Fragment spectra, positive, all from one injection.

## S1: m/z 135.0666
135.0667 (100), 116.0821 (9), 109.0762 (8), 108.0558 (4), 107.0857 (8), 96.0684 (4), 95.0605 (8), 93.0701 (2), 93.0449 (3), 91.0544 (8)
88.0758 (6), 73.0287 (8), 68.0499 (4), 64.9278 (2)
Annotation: Tentative composition C6H7N4+. May be an in-source fragment. Observed at 8.1 min.

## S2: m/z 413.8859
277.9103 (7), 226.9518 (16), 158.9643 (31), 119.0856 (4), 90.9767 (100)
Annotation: Reads as inorganic or metal-containing ion. (p = 0.80). Observed at 8.2 min.

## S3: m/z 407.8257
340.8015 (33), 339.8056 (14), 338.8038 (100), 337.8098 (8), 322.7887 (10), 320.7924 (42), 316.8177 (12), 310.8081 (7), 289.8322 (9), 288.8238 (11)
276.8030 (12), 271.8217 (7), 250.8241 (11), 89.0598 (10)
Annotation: Reads as inorganic or metal-containing ion. (p = 0.65). Observed at 8.2 min.

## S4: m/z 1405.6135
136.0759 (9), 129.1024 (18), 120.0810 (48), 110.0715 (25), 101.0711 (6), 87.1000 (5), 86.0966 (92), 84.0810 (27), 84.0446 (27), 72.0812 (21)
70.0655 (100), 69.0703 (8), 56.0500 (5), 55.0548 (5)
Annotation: Fragments with one fitting formula: 136.0759 C8H10NO+, 129.1024 C6H13N2O+, 120.0810 C8H10N+, 110.0715 C5H8N3+, 101.0711 C4H9N2O+, 86.0966 C5H12N+, 84.0810 C5H10N+, 84.0446 C4H6NO+, 72.0812 C4H10N+, 70.0655 C4H8N+, 69.0703 C5H9+. Often a marker: 120.0810 (phenylalanine immonium), 110.0715 (histidine immonium), 86.0966 (leucine or isoleucine immonium); isomers are possible. Observed at 8.4 min.

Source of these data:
Organism or sample type: Mus musculus
Acquired on: Q Exactive
Preparation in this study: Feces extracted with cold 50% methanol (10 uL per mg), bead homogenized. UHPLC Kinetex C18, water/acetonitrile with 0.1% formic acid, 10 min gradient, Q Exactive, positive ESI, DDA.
Method: C18 positive mode DDA Q Exactive
Material: serum
Study: Maternal Infant Mouse Antibiotics
Keywords: antibiotics, milk
